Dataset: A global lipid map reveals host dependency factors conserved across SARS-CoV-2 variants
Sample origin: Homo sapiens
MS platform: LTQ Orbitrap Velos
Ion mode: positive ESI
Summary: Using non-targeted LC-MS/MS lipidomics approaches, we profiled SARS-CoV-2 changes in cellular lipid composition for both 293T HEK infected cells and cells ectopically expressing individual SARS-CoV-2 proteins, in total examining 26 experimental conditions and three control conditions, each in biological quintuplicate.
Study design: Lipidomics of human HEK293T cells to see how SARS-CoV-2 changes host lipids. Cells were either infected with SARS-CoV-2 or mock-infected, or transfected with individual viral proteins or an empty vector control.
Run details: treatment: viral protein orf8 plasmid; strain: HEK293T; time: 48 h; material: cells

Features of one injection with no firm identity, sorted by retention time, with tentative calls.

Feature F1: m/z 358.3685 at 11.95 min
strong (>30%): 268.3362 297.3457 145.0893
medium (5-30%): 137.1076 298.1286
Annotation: Tentative composition C22H48NO2+.

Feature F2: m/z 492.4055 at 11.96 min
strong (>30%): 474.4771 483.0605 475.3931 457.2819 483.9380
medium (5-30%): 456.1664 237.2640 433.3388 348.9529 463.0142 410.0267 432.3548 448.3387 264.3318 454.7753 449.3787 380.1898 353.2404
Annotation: Tentative composition C30H54NO4+. A better scan would help confirm this. Much of the strong signal is not assigned to this ion.

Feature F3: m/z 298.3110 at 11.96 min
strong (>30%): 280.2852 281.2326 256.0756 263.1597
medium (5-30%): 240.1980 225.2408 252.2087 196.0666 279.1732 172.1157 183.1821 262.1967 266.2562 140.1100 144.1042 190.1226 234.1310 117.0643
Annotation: Tentative composition C19H40NO+. Much of the strong signal is not assigned to this ion.

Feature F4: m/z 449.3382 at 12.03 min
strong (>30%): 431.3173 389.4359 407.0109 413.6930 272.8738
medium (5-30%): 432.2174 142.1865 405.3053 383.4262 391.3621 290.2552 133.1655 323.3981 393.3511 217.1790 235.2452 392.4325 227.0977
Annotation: Tentative composition C26H45N2O4+. A better scan would help confirm this. Much of the strong signal is not assigned to this ion.

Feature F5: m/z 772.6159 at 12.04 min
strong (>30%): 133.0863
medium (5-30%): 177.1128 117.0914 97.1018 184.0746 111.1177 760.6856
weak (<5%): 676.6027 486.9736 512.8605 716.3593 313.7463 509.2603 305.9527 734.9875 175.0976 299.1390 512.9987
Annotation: Tentatively CCCCCCCCCCCCCCCCCCOCCOCCOCCOCCOCCOCCOCCOCCOCCOCCOCCO or a related isomer (C40H82O12, [M+NH4]+). Class: Organooxygen compounds.
Ranked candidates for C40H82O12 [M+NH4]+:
  CCCCCCCCCCCCCCCCCCOCCOCCOCCOCCOCCOCCOCCOCCOCCOCCOCCO 0.57
  none of these 0.43
Peak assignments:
  97.1018: C7H13+
  111.1177: C8H15+
  117.0914: C6H13O2+
  133.0863: C6H13O3+
  177.1128: C8H17O4+

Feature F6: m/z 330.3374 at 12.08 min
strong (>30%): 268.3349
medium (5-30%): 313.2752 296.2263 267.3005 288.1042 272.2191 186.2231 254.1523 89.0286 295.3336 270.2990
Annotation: Tentative composition C20H44NO2+.

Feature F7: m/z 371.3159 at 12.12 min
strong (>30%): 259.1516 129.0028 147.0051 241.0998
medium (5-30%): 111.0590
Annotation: The ion is C22H43O4+. A better scan would help confirm this. Much of the strong signal is not assigned to this ion.

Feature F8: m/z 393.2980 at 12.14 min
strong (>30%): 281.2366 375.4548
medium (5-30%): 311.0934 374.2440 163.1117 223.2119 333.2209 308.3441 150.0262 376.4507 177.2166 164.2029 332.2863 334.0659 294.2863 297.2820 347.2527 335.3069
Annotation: The ion is C22H42NaO4+. Another ion of the same compound would help confirm this. Much of the strong signal is not assigned to this ion.

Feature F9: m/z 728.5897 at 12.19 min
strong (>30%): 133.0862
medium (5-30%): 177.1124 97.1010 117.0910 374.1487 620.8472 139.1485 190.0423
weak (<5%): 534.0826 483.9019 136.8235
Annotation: Tentatively CCCCCCCCCCCCCCCCCCOCCOCCOCCOCCOCCOCCOCCOCCOCCOCCO or a related isomer (C38H78O11, [M+NH4]+). Class: Organooxygen compounds.
Ranked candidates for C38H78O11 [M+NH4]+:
  CCCCCCCCCCCCCCCCCCOCCOCCOCCOCCOCCOCCOCCOCCOCCOCCO 0.60
  none of these 0.40
Peak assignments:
  97.1010: C7H13+
  117.0910: C6H13O2+
  139.1485: C10H19+

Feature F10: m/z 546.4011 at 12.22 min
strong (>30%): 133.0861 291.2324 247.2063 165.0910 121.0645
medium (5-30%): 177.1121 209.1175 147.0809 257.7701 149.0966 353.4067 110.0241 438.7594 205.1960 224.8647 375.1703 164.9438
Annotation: Tentatively CCCCCCCCCc1ccc(OCCOCCOCCOCCOCCOCCOCCO)cc1 or a related isomer (C29H52O8, [M+NH4]+).
Ranked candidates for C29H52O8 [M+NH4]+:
  CCCCCCCCCc1ccc(OCCOCCOCCOCCOCCOCCOCCO)cc1 0.21
  CCCCCCC(C)(C)c1ccc(OCCOCCOCCOCCOCCOCCOCCO)cc1 0.17
  none of these 0.62
Peak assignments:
  121.0645: C8H9O+
  147.0809: C10H11O+
  149.0966: C10H13O+
  165.0910: C10H13O2+
  205.1960: C15H25+
  209.1175: C12H17O3+
  247.2063: C17H27O+
  291.2324: C19H31O2+

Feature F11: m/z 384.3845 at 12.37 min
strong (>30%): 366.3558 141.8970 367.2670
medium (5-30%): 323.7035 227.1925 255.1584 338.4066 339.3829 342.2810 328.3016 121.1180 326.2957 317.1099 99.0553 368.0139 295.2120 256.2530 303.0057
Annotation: Tentative composition C24H50NO2+. Much of the strong signal is not assigned to this ion.

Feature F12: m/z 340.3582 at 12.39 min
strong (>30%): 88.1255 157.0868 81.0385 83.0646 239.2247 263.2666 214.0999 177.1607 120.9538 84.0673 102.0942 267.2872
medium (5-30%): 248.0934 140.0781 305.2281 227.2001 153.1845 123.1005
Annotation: Tentative composition C22H46NO+. A better scan would help confirm this. Much of the strong signal is not assigned to this ion.

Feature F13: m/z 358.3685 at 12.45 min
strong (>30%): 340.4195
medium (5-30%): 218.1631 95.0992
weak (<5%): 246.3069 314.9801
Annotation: The ion is C22H48NO2+. Much of the strong signal is not assigned to this ion.

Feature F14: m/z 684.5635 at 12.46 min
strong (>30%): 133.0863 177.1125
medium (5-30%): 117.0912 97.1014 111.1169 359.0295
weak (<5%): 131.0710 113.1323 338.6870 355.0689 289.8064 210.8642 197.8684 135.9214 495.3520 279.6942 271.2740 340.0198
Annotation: Tentatively CCCCCCCCCCCCCCCCCCOCCOCCOCCOCCOCCOCCOCCOCCOCCO or a related isomer (C36H74O10, [M+NH4]+). Class: Organooxygen compounds.
Ranked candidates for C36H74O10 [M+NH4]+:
  CCCCCCCCCCCCCCCCCCOCCOCCOCCOCCOCCOCCOCCOCCOCCO 0.61
  none of these 0.39
Peak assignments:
  97.1014: C7H13+
  111.1169: C8H15+
  113.1323: C8H17+
  117.0912: C6H13O2+
  131.0710: C6H11O3+

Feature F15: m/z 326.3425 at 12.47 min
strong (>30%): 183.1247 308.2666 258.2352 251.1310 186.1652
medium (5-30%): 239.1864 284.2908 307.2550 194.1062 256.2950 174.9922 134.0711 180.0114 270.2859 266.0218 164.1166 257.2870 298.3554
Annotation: Tentative composition C21H44NO+. A better scan would help confirm this. Much of the strong signal is not assigned to this ion.

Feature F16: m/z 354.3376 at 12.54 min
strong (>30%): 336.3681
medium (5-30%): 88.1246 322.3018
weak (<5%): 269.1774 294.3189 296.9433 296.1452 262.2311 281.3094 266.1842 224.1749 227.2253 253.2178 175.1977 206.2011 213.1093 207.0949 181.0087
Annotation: Tentative composition C22H44NO2+. Much of the strong signal is not assigned to this ion.

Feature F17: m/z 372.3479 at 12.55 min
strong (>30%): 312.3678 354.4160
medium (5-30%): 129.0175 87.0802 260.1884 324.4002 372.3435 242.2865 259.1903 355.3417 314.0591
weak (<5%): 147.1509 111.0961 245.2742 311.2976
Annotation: Tentative composition C22H46NO3+. Much of the strong signal is not assigned to this ion.

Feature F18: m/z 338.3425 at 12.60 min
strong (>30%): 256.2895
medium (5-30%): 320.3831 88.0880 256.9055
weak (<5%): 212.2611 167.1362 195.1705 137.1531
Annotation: Tentative composition C22H44NO+. A better scan would help confirm this. Much of the strong signal is not assigned to this ion.

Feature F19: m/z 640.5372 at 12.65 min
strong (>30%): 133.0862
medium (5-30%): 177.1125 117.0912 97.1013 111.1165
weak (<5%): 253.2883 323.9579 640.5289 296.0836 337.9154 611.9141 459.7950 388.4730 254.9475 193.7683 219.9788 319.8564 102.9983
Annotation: Tentatively CCCCCCCCCCCCCCCCCCOCCOCCOCCOCCOCCOCCOCCOCCO or a related isomer (C34H70O9, [M+NH4]+). Class: Organooxygen compounds.
Ranked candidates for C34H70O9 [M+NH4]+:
  CCCCCCCCCCCCCCCCCCOCCOCCOCCOCCOCCOCCOCCOCCO 0.66
  none of these 0.34
Peak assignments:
  97.1013: C7H13+
  111.1165: C8H15+
  117.0912: C6H13O2+

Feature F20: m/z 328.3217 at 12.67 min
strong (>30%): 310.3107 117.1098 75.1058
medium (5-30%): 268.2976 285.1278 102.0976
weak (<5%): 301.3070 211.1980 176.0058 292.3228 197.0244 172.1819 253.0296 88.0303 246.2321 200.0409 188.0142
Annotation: The ion is C20H42NO2+.

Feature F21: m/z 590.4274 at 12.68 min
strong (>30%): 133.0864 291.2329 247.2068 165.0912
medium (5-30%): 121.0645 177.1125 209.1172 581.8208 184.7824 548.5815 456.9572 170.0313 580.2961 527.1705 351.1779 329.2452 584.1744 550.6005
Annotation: Tentatively CCCCCCCCCc1ccc(OCCOCCOCCOCCOCCOCCOCCOCCO)cc1 or a related isomer (C31H56O9, [M+NH4]+).
Ranked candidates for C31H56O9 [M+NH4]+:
  CCCCCCCCCc1ccc(OCCOCCOCCOCCOCCOCCOCCOCCO)cc1 0.33
  CCC(C)CCC(CC)c1ccc(OCCOCCOCCOCCOCCOCCOCCOCCO)cc1 0.04
  CCCCCCC(C)(C)c1ccc(OCCOCCOCCOCCOCCOCCOCCOCCO)cc1 0.04
  CCCCC(CCCC)c1ccc(OCCOCCOCCOCCOCCOCCOCCOCCO)cc1 0.03
  none of these 0.56
Peak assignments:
  121.0645: C8H9O+
  165.0912: C10H13O2+
  209.1172: C12H17O3+
  247.2068: C17H27O+
  291.2329: C19H31O2+

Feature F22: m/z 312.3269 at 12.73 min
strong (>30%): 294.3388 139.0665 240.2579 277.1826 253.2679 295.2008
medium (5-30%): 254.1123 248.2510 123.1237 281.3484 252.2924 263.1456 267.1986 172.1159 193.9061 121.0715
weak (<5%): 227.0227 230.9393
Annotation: The ion is C20H42NO+. A better scan would help confirm this. Much of the strong signal is not assigned to this ion.

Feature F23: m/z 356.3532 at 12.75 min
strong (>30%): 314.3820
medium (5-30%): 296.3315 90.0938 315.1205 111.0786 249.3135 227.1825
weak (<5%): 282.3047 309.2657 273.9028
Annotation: Tentative composition C22H46NO2+.

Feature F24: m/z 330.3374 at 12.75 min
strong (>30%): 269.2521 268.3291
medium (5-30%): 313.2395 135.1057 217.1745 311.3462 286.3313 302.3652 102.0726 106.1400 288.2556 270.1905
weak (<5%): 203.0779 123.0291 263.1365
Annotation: The ion is C20H44NO2+. Much of the strong signal is not assigned to this ion.

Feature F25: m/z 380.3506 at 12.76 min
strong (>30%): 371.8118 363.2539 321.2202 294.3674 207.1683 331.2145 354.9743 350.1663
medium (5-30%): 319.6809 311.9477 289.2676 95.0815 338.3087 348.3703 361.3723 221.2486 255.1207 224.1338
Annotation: Tentative composition C22H47NNaO2+. Another ion of the same compound would help confirm this. Much of the strong signal is not assigned to this ion.
